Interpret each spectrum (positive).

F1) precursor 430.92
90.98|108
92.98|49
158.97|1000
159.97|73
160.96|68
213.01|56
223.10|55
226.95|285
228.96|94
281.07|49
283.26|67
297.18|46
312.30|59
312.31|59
Likely inorganic or metal-containing ion. This scan alone may not settle the call. Confidence 0.54. RT = 11.6 min

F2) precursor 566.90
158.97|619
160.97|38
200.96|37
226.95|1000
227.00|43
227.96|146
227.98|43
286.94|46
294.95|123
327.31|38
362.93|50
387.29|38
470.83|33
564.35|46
Likely inorganic or metal-containing ion. Confidence 0.80. RT = 11.7 min

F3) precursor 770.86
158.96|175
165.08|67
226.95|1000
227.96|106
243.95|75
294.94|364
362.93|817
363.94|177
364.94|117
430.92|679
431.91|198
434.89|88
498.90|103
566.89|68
Likely salt cluster ion: C11H7O18F6Na10+. This scan alone may not settle the call. Confidence 0.85. RT = 11.8 min

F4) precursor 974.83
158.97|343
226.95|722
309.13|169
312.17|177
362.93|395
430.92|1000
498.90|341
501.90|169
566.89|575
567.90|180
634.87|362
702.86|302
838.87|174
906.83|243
Tentative composition C63H108NO6+. This scan alone may not settle the call. RT = 11.9 min

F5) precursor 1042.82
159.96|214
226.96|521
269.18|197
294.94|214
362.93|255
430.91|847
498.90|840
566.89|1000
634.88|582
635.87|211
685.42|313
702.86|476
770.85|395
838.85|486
Tentative composition C64H109NNaO8+. This ion alone may not settle the call. RT = 12.0 min

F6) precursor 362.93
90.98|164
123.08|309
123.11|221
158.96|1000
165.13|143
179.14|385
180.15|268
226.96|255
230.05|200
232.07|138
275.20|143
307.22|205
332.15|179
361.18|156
Likely inorganic or metal-containing ion. This scan alone may not settle the call. Confidence 0.72. RT = 12.0 min

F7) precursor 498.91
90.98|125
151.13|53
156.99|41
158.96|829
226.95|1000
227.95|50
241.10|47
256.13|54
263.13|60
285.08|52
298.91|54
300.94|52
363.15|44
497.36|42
Likely inorganic or metal-containing ion. Confidence 0.80. RT = 12.1 min

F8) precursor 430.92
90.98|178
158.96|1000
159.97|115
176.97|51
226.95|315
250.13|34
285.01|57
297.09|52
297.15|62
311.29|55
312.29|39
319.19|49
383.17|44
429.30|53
Likely inorganic or metal-containing ion. Confidence 0.80. RT = 12.2 min

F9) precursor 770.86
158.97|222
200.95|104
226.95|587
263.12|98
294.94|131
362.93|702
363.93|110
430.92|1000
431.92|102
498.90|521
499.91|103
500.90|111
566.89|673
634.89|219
Likely salt cluster ion: C11H7O18F6Na10+. This scan alone may not settle the call. Confidence 0.81. RT = 12.4 min

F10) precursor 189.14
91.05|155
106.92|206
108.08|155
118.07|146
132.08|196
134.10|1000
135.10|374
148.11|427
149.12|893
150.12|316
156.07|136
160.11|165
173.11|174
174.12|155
Tentative composition C12H17N2+. RT = 12.5 min

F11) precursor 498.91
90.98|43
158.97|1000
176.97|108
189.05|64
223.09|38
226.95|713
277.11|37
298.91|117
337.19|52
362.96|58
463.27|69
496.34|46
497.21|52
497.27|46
Likely inorganic or metal-containing ion. Confidence 0.80. RT = 12.6 min

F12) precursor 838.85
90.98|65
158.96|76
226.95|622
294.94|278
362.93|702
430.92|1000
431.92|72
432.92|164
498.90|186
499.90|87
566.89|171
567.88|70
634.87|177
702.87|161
Likely salt cluster ion: C12H12O24Na13+. This scan alone may not settle the call. Confidence 0.59. RT = 12.7 min

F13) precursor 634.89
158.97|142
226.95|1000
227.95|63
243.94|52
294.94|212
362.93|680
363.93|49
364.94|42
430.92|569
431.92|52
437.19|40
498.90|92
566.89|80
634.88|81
Likely inorganic or metal-containing ion. Confidence 0.80. RT = 12.7 min

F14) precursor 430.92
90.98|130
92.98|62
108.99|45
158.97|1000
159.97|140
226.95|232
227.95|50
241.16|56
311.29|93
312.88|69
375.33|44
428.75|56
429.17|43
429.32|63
Likely inorganic or metal-containing ion. Confidence 0.80. RT = 12.8 min

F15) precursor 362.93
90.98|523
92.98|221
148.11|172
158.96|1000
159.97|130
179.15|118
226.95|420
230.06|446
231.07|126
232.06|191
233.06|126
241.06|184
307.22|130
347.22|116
Likely inorganic or metal-containing ion. This scan alone may not settle the call. Confidence 0.68. RT = 13.1 min

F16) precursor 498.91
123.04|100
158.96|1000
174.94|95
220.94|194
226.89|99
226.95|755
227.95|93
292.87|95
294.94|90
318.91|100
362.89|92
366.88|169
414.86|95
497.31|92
Likely inorganic or metal-containing ion. This scan alone may not settle the call. Confidence 0.78. RT = 13.2 min

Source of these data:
Organism: Acropora yongei
MS platform: maXis
Preparation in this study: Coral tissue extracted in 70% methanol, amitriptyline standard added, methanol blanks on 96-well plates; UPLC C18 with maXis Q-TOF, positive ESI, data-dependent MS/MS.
Sample metadata: extract: 70% methanol; method: C18 UPLC, positive ESI, maXis Q-TOF; material: coral tissue extract
Data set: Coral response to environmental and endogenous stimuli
Tags: coral, bleaching, growth, ontogeny
